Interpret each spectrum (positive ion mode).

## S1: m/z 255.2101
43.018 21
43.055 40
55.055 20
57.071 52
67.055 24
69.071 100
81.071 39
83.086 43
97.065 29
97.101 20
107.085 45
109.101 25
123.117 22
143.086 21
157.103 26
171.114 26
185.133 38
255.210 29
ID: Small ions: 143.086 C11H11+, 123.117 C9H15+, 109.101 C8H13+, 107.085 C8H11+, 97.101 C7H13+, 83.086 C6H11+, 43.018 C2H3O+. No formula scored well. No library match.

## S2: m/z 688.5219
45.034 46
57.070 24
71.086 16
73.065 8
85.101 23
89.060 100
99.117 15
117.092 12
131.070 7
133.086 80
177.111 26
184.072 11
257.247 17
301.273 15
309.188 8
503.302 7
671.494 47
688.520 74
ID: Tentatively CCCCCCCCCCCCOCCOCCOCCOCCOCCOCCOCCOCCOCCOCCOCCO or a related isomer (C34H70O12, [M+NH4]+). Class: Organooxygen compounds. (p = 0.68).
Peak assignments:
- 688.520 C34H74NO12+ (precursor)
- 671.494 C34H71O12+ (loss of NH3)
- 301.273 C18H37O3+
- 257.247 C16H33O2+
- 184.072 C9H12O4+•
- 133.086 C6H13O3+
- 131.070 C6H11O3+
- 99.117 C7H15+
- 89.060 C4H9O2+
- 85.101 C6H13+
- 73.065 C4H9O+
- 71.086 C5H11+
- 57.070 C4H9+
- 45.034 C2H5O+
Candidates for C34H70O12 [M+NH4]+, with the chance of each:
- CCCCCCCCCCCCOCCOCCOCCOCCOCCOCCOCCOCCOCCOCCOCCO: 68%
- something else: 32%

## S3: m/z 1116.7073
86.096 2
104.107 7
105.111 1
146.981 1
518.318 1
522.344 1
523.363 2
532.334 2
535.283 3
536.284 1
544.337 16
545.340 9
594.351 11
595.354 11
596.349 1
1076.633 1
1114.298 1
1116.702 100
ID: Small ions: 104.107 C5H14NO+, 86.096 C5H12N+. Possible markers: 104.107 (choline). No formula scored well. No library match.

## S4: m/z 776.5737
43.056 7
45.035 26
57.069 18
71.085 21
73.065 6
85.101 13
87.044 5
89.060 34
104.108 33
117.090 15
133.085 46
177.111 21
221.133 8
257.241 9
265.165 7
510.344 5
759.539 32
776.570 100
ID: Best ion formula, uncertain: C38H82NO14+. This spectrum alone may not be enough to confirm it. (p = 0.61).
Peak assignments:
- 776.570 C38H82NO14+ (precursor)
- 265.165 C12H25O6+
- 221.133 C17H17+
- 177.111 C8H17O4+
- 133.085 C6H13O3+
- 117.090 C6H13O2+
- 89.060 C4H9O2+
- 87.044 C4H7O2+
- 85.101 C6H13+
- 73.065 C4H9O+
- 71.085 C5H11+
- 57.069 C4H9+

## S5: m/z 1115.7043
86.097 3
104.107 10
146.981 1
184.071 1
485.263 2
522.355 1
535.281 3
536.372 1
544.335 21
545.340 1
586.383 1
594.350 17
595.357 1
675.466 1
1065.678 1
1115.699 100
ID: Small ions: 104.107 C5H14NO+, 86.097 C5H12N+. Possible markers: 104.107 (choline). No formula scored well. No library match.

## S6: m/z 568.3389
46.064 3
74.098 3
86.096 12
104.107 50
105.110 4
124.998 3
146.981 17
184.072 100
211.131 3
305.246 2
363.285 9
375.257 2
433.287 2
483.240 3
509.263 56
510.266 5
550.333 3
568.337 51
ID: Best ion formula, uncertain: C28H52NNaO7P+. This scan alone may not settle the call. (p = 0.75).
Peak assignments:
- 568.337 C28H52NNaO7P+ (precursor)
- 509.263 C25H43NaO7P+ (loss of C3H9N)
- 363.285 C21H40NaO3+
- 146.981 C2H5NaO4P+
- 104.107 C5H14NO+
- 86.096 C5H12N+

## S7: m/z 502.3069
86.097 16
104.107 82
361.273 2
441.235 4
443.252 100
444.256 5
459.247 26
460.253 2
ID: Small ions: 104.107 C5H14NO+, 86.097 C5H12N+. Possible markers: 104.107 (choline). No formula scored well. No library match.

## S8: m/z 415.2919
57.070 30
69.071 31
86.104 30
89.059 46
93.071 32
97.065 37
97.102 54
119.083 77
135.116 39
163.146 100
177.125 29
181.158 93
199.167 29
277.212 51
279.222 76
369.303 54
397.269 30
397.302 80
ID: Small ions: 135.116 C10H15+, 97.065 C6H9O+, 89.059 C4H9O2+, 57.070 C4H9+. Possible markers: 89.059 (polyethylene glycol unit). No formula scored well. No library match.

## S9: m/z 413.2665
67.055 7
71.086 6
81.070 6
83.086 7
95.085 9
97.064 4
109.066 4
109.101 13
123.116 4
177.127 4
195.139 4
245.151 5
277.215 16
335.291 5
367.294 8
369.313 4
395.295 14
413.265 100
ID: Small ions: 123.116 C9H15+, 109.101 C8H13+, 97.064 C6H9O+, 95.085 C7H11+, 81.070 C6H9+, 67.055 C5H7+. No formula scored well. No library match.

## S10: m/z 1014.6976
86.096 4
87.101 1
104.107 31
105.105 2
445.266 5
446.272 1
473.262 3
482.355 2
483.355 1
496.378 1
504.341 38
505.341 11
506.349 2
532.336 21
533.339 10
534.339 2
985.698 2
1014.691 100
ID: Small ions: 104.107 C5H14NO+, 86.096 C5H12N+. Possible markers: 104.107 (choline). No formula scored well. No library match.

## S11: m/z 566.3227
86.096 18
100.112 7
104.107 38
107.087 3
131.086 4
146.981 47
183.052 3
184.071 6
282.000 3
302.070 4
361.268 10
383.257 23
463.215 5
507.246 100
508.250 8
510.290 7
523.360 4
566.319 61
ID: Probably LPC 20:4, C28H50NO7P, as [M+Na]+. (p = 0.84).
Peak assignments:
- 566.319 C28H50NNaO7P+ (precursor)
- 507.246 C25H41NaO7P+ (loss of C3H9N)
- 383.257 C25H35O3+ (loss of C3H15NNaO4P)
- 146.981 C2H5NaO4P+
- 104.107 C5H14NO+
- 100.112 C6H14N+
- 86.096 C5H12N+

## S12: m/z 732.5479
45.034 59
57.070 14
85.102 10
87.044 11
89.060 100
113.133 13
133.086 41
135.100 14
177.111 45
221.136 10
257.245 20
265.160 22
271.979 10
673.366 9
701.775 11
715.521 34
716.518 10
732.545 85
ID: Tentatively CCCCCCCCCCCCOCCOCCOCCOCCOCCOCCOCCOCCOCCOCCOCCOCCO or a related isomer (C36H74O13, [M+NH4]+). This scan alone may not settle the call. (p = 0.51).
Peak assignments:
- 732.545 C36H78NO13+ (precursor)
- 715.521 C36H75O13+ (loss of NH3)
- 133.086 C6H13O3+
- 113.133 C8H17+
- 89.060 C4H9O2+
- 87.044 C4H7O2+
- 57.070 C4H9+
Candidates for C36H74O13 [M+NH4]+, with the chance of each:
- CCCCCCCCCCCCOCCOCCOCCOCCOCCOCCOCCOCCOCCOCCOCCOCCO: 38%
- something else: 62%

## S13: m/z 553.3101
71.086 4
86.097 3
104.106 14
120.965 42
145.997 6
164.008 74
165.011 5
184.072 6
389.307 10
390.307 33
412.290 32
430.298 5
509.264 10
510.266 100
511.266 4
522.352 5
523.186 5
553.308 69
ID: Mass differences fit C2H8NO4P to 412.290. Small ions: 104.106 C5H14NO+. No formula scored well. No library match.

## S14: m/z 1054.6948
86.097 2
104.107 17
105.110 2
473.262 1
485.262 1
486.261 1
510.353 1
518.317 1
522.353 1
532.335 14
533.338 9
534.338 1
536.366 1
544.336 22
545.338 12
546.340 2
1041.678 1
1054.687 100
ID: Small ions: 104.107 C5H14NO+, 86.097 C5H12N+. Possible markers: 104.107 (choline). No formula scored well. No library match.

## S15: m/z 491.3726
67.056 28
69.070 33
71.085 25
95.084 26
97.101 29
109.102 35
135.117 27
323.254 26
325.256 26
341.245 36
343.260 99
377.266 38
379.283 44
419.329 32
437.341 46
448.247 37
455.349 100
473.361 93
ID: Ion formula C30H51O5+; adduct and structure open.

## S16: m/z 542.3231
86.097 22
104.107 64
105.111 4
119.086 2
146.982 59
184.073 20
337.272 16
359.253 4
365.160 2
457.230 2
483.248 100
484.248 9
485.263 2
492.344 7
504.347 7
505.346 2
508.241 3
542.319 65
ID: Likely formula C26H50NO7P ([M+Na]+, ion C26H50NNaO7P+). (p = 0.95).
Peak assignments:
- 542.319 C26H50NNaO7P+ (precursor)
- 483.248 C23H41NaO7P+ (loss of C3H9N)
- 146.982 C2H5NaO4P+
- 104.107 C5H14NO+
- 86.097 C5H12N+

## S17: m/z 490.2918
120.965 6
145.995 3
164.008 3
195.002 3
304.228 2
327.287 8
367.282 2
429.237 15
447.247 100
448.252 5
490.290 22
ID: A weak lead: LPE 17:0, C22H46NO7P, [M+Na]+. (p = 0.96).
Peak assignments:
- 490.290 C22H46NNaO7P+ (precursor)
- 447.247 C20H41NaO7P+ (loss of C2H5N)
- 429.237 C20H39NaO6P+ (loss of C2H7NO)

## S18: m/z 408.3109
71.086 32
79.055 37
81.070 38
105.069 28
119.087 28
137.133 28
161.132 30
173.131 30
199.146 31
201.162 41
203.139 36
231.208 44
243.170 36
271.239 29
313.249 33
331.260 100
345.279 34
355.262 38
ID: Best ion formula, uncertain: C24H42NO4+.

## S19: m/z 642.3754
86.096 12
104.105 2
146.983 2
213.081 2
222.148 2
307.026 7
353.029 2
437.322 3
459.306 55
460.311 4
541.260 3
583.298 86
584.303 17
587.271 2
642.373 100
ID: Best ion formula, uncertain: C31H58NNaO9P+.
Peak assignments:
- 642.373 C31H58NNaO9P+ (precursor)
- 583.298 C28H49NaO9P+ (loss of C3H9N)
- 86.096 C5H12N+

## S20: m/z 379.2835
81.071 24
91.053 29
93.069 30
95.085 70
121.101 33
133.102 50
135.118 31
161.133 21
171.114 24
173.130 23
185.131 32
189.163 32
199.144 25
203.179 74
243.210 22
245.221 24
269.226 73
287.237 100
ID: Likely formula C23H38O4 ([M+H]+, ion C23H39O4+). (p = 0.94).
Peak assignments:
- 287.237 C20H31O+ (loss of C3H8O3)
- 269.226 C20H29+ (loss of C3H10O4)
- 243.210 C18H27+ (loss of C5H12O4)
- 203.179 C15H23+ (loss of C8H16O4)
- 189.163 C14H21+ (loss of C9H18O4)
- 161.133 C12H17+
- 133.102 C10H13+
- 121.101 C9H13+
- 95.085 C7H11+
- 93.069 C7H9+
- 91.053 C7H7+

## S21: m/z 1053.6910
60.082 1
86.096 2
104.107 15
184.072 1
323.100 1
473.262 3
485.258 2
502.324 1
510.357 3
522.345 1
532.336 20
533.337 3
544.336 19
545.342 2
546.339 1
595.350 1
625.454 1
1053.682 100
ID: Small ions: 104.107 C5H14NO+, 86.096 C5H12N+. Possible markers: 104.107 (choline). No formula scored well. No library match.

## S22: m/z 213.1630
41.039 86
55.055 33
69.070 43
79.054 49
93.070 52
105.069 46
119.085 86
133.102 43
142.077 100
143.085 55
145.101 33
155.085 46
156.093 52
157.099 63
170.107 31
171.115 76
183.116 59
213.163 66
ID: Best ion formula, uncertain: C16H21+. (p = 0.71).
Peak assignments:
- 213.163 C16H21+ (precursor)
- 183.116 C14H15+ (loss of C2H6)
- 156.093 C12H12+•
- 155.085 C12H11+ (loss of C4H10)
- 145.101 C11H13+ (loss of C5H8)
- 143.085 C11H11+ (loss of C5H10)
- 142.077 C11H10+•
- 119.085 C9H11+ (loss of C7H10)
- 105.069 C8H9+ (loss of C8H12)
- 93.070 C7H9+ (loss of C9H12)
- 79.054 C6H7+ (loss of C10H14)
- 69.070 C5H9+ (loss of C11H12)
- 41.039 C3H5+ (loss of C13H16)

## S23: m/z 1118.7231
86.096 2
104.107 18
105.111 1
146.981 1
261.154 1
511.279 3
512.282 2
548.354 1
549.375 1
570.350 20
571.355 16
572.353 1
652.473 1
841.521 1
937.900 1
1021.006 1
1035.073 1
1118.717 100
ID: Small ions: 104.107 C5H14NO+, 86.096 C5H12N+. Possible markers: 104.107 (choline). No formula scored well. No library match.

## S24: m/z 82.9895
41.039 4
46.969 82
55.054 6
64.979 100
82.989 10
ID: Likely inorganic or metal-containing ion. (p = 0.65).

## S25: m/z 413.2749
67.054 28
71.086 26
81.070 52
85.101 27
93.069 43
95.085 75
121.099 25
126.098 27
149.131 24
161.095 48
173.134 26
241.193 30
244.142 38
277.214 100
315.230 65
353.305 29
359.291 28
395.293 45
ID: Small ions: 95.085 C7H11+, 93.069 C7H9+, 85.101 C6H13+, 81.070 C6H9+, 71.086 C5H11+, 67.054 C5H7+. No formula scored well. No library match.

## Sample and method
Organism or sample type: Homo sapiens
Mass spectrometer: 6545 Q-TOF LC/MS
Dataset: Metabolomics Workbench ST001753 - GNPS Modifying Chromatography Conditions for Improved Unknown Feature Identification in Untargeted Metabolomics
